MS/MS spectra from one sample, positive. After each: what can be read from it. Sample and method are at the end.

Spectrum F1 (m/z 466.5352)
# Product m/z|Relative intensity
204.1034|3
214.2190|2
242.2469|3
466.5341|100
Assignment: Ion formula probably C32H68N+. Observed at 12.5 min.

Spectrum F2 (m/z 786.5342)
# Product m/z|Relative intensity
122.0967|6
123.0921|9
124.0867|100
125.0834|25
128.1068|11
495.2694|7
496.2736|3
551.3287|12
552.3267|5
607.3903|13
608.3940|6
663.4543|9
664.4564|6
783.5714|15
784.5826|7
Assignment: By mass alone: 128.1068 C7H14NO+, 123.0921 C7H11N2+, 122.0967 C8H12N+. Observed at 11.8 min.

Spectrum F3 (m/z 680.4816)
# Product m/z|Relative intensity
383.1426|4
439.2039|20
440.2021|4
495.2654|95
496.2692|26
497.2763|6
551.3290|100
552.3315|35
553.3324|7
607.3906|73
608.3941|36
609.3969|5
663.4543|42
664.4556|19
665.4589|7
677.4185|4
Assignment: [M+NH4]+ of C42H63O4P, probably Tris(2,4-di-tert-butylphenyl)phosphate, CC(C)(C)c1ccc(OP(=O)(Oc2ccc(C(C)(C)C)cc2C(C)(C)C)Oc2ccc(C(C)(C)C)cc2C(C)(C)C)c(C(C)(C)C)c1. Observed at 11.8 min.
Annotated peaks: 439.2039 = C26H32O4P+; 495.2654 = C30H40O4P+ (loss of C12H27N); 551.3290 = C34H48O4P+ (loss of C8H19N); 607.3906 = C38H56O4P+ (loss of C4H11N); 663.4543 = C42H64O4P+ (loss of NH3)
Ranked candidates for C42H63O4P [M+NH4]+: Tris(2,4-di-tert-butylphenyl)phosphate, CC(C)(C)c1ccc(OP(=O)(Oc2ccc(C(C)(C)C)cc2C(C)(C)C)Oc2ccc(C(C)(C)C)cc2C(C)(C)C)c(C(C)(C)C)c1 0.80; not listed 0.20

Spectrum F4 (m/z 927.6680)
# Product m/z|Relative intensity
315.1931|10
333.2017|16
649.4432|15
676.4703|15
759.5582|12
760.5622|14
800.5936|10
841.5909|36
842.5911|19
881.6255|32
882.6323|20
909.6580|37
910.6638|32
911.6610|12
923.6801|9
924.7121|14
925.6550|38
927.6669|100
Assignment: Mass differences fit H2O to 909.6580, C2H6O to 881.6255. Observed at 12.3 min.

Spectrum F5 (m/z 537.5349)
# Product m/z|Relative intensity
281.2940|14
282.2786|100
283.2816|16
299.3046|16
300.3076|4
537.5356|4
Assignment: Tentatively N-[2-(hexadecanoylamino)ethyl]hexadecanamide, CCCCCCCCCCCCCCCC(=O)NCCNC(=O)CCCCCCCCCCCCCCC or a related isomer (C34H68N2O2, [M+H]+). Likely class: Fatty Acyls. Observed at 11.9 min.
Annotated peaks: 281.2940 = C18H37N2+; 282.2786 = C18H36NO+; 299.3046 = C18H39N2O+; 537.5356 = C34H69N2O2+ (precursor)
Ranked candidates for C34H68N2O2 [M+H]+: N-[2-(hexadecanoylamino)ethyl]hexadecanamide, CCCCCCCCCCCCCCCC(=O)NCCNC(=O)CCCCCCCCCCCCCCC 0.68; not listed 0.32

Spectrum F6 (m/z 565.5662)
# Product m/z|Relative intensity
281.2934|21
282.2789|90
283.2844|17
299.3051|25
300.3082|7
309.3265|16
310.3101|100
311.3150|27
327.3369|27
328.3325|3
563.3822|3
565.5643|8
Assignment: Likely N-[2-(hexadecanoylamino)ethyl]octadecanamide, CCCCCCCCCCCCCCCCCC(=O)NCCNC(=O)CCCCCCCCCCCCCCC or a close isomer (C36H72N2O2, [M+H]+). Observed at 13.1 min.
Annotated peaks: 281.2934 = C18H37N2+; 282.2789 = C18H36NO+; 299.3051 = C18H39N2O+; 309.3265 = C20H41N2+; 310.3101 = C20H40NO+; 327.3369 = C20H43N2O+; 565.5643 = C36H73N2O2+ (precursor)
Ranked candidates for C36H72N2O2 [M+H]+: N-[2-(hexadecanoylamino)ethyl]octadecanamide, CCCCCCCCCCCCCCCCCC(=O)NCCNC(=O)CCCCCCCCCCCCCCC 0.73; not listed 0.27

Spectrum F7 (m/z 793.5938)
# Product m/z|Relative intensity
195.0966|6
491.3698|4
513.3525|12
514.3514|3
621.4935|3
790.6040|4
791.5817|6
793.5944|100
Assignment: Ion formula probably C48H82NaO7+. A better scan would help confirm this. Observed at 12.4 min.

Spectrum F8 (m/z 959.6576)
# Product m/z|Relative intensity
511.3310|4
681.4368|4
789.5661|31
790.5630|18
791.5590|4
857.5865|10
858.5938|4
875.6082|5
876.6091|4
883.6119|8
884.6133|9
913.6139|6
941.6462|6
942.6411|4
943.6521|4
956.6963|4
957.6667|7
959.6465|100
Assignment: Mass differences fit H2O to 941.6462, C2H6O to 913.6139. Observed at 11.4 min.

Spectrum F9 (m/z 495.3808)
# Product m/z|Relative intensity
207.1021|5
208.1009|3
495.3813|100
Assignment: Tentatively alpha-TOCHOPHERYL ACETATE, CC(=O)Oc1c(C)c(C)c2c(c1C)CCC(C)(CCCC(C)CCCC(C)CCCC(C)C)O2 or a related isomer (C31H52O3, [M+Na]+). This ion alone may not settle the call. Observed at 11.4 min.
Annotated peaks: 207.1021 = C12H15O3+; 495.3813 = C31H52NaO3+ (precursor)

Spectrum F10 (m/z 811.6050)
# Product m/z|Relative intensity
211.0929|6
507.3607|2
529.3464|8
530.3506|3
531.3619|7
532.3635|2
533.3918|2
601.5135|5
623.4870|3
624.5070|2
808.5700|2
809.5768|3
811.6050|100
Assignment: Ion formula probably C48H84NaO8+. This ion alone may not settle the call. Observed at 12.5 min.
Annotated peaks: 211.0929 = C9H16NaO4+; 529.3464 = C30H50NaO6+; 531.3619 = C30H52NaO6+; 601.5135 = C37H70NaO4+; 811.6050 = C48H84NaO8+ (precursor)

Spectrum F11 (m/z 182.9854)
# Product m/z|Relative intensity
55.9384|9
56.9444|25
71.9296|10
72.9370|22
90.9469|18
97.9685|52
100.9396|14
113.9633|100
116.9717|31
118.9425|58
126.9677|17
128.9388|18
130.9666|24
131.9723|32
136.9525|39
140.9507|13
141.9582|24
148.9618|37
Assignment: Reads as inorganic or metal-containing ion. Observed at 13.4 min.

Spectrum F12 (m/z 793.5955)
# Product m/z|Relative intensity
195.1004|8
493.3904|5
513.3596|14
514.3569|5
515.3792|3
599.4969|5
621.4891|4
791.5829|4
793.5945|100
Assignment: Ion formula probably C48H82NaO7+. A better scan would help confirm this. Observed at 12.4 min.

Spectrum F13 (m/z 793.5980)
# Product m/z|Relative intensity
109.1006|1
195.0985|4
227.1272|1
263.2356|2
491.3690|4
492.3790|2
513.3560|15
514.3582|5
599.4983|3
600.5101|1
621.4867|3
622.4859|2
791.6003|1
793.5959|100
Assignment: C48H82NaO7+; most likely C48H82O7 as [M+Na]+. No structure assigned. A better scan would help confirm this. Observed at 12.4 min.
Annotated peaks: 109.1006 = C8H13+; 195.0985 = C9H16NaO3+; 227.1272 = C12H19O4+; 263.2356 = C18H31O+; 491.3690 = C28H52NaO5+; 599.4983 = C37H68NaO4+ (loss of C11H14O3); 793.5959 = C48H82NaO7+ (precursor)

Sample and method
Source given for the study: food metagenome
Mass spectrometer: maXis
Extract: ethanol
Material: Grain_mixtures_zoo_foods_soy_base
Food description: mazuri wild herbivore boost supplement 35
Method: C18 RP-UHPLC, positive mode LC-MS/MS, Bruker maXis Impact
Title: GFOP - Food - Plate22 grain complex
Accession: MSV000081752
